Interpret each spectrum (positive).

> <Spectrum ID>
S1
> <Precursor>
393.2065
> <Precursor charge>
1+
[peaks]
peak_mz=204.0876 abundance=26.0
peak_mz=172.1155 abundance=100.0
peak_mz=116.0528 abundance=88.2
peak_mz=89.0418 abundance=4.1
Fragment formulas: 204.0876 C9H18NS2+, 172.1155 C9H18NS+, 116.0528 C5H10NS+, 89.0418 C4H9S+. Likely formula C18H36N2OS3 ([M+H]+, ion C18H37N2OS3+). (p = 0.76). tR 5.8 min.
Candidates for C18H36N2OS3 [M+H]+, with the chance of each: CCCCN(CCCC)C(=O)SSC(=S)N(CCCC)CCCC (in silico), p=10%; CCCCN(CCCC)C(=S)S(=O)C(=S)N(CCCC)CCCC (in silico), p=5%; other, p=85%

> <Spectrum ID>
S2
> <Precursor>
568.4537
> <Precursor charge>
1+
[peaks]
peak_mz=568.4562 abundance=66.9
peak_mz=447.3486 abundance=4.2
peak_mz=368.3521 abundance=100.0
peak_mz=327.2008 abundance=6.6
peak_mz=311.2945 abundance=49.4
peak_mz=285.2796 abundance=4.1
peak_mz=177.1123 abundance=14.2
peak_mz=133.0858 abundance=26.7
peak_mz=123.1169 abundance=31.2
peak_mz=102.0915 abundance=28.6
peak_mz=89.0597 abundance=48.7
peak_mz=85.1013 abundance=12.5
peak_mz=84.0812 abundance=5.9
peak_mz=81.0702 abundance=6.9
Likely formula C33H61NO6 ([M+H]+, ion C33H62NO6+). This scan alone may not settle the call. (p = 0.73). tR 5.8 min.
Candidates for C33H61NO6 [M+H]+, with the chance of each: CCCCCCCCCCCCCCCCCC(=O)OCCN1C(C)(C)CC(OC(=O)CCC(=O)O)CC1(C)C (in silico), p=16%; other, p=84%

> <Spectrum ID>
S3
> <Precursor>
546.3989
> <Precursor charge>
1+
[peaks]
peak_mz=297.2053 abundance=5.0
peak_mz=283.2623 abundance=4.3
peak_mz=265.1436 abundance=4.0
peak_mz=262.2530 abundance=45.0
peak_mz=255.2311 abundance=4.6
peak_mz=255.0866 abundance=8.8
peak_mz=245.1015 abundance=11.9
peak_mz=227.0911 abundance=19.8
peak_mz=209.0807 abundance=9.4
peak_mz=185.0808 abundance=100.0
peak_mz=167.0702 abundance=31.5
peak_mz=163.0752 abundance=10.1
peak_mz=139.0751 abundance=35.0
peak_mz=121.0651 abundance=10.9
Best ion formula, uncertain: C27H57NNaO8+. This ion alone may not settle the call. (p = 0.70). tR 5.8 min.

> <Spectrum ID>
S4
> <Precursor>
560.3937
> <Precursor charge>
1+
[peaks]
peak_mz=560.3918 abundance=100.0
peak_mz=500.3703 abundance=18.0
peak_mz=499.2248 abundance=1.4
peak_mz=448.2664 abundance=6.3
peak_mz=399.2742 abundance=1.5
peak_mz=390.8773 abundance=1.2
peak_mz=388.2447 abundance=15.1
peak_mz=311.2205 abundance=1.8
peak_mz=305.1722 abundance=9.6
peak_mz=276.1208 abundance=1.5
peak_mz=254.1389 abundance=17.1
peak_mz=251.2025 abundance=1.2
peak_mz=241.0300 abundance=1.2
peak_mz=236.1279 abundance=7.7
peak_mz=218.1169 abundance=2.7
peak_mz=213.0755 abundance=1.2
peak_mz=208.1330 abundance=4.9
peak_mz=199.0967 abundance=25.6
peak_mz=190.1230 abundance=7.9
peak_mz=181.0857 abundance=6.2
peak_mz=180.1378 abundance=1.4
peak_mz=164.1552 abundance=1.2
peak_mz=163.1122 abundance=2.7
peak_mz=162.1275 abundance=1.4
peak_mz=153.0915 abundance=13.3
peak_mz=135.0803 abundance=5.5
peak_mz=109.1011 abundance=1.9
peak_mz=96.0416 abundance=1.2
Neutral losses: C2H4O2 to 500.3703. Likely formula C31H55NO6 ([M+Na]+, ion C31H55NNaO6+). This ion alone may not settle the call. (p = 0.71). tR 5.9 min.

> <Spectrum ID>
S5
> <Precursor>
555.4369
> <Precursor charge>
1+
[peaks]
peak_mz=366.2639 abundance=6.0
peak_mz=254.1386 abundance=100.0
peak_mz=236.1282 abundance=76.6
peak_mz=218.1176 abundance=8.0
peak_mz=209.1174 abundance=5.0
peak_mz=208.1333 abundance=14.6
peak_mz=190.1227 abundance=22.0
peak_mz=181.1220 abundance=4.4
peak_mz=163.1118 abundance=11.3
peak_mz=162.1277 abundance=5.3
Best ion formula, uncertain: C31H59N2O6+. (p = 0.57). tR 5.9 min.

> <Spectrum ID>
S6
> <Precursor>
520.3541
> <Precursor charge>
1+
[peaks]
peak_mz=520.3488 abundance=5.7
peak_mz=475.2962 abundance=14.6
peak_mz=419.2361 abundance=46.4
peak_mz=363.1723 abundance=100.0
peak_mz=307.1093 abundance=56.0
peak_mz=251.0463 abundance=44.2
Neutral losses: C2H7N to 475.2962. [M+NH4]+ of C30H47O4P; best candidate, uncertain: bis(2,4-ditert-butylphenyl) ethyl phosphate, CCOP(=O)(Oc1ccc(C(C)(C)C)cc1C(C)(C)C)Oc1ccc(C(C)(C)C)cc1C(C)(C)C. (p = 0.65). tR 5.9 min.
Candidates for C30H47O4P [M+NH4]+, with the chance of each: bis(2,4-ditert-butylphenyl) ethyl phosphate, CCOP(=O)(Oc1ccc(C(C)(C)C)cc1C(C)(C)C)Oc1ccc(C(C)(C)C)cc1C(C)(C)C, p=65%; other, p=35%

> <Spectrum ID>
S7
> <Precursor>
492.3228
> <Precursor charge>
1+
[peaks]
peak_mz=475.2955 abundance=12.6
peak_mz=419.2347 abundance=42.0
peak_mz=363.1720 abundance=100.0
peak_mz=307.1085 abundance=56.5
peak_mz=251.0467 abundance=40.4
Neutral losses: NH3 to 475.2955. Assigned ions: 419.2347 C24H36O4P+, 363.1720 C20H28O4P+, 307.1085 C16H20O4P+. [M+NH4]+ of C28H43O4P; best candidate, uncertain: bis(2,4-ditert-butylphenyl) hydrogen phosphate, CC(C)(C)c1ccc(OP(=O)(O)Oc2ccc(C(C)(C)C)cc2C(C)(C)C)c(C(C)(C)C)c1. (p = 0.64). tR 5.9 min.
Candidates for C28H43O4P [M+NH4]+, with the chance of each: bis(2,4-ditert-butylphenyl) hydrogen phosphate, CC(C)(C)c1ccc(OP(=O)(O)Oc2ccc(C(C)(C)C)cc2C(C)(C)C)c(C(C)(C)C)c1, p=64%; bis(2,6-ditert-butylphenyl) hydrogen phosphate, CC(C)(C)c1cccc(C(C)(C)C)c1OP(=O)(O)Oc1c(C(C)(C)C)cccc1C(C)(C)C, p=4%; bis(3,5-ditert-butylphenyl) hydrogen phosphate, CC(C)(C)c1cc(OP(=O)(O)Oc2cc(C(C)(C)C)cc(C(C)(C)C)c2)cc(C(C)(C)C)c1, p=3%; other, p=29%

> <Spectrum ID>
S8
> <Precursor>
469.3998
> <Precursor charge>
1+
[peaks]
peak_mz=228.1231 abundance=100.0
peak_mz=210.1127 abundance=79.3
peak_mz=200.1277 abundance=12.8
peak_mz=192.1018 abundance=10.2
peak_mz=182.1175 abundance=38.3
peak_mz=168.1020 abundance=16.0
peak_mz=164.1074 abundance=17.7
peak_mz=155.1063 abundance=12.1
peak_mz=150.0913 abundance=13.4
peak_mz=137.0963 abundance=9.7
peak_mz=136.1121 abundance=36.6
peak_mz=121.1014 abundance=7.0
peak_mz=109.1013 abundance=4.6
Ranked ion formulas (unconfirmed): C27H53N2O4+ (89% of fragment height). The first would be C27H52N2O4 as [M+H]+. If C27H53N2O4+: main product ions: 228.1231 C11H18NO4+, 210.1127 C11H16NO3+, 182.1175 C10H16NO2+. tR 5.9 min.

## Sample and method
Mass spectrometer: Q-Exactive
Sample: run type: blank
Dataset: Corn Time Laps II
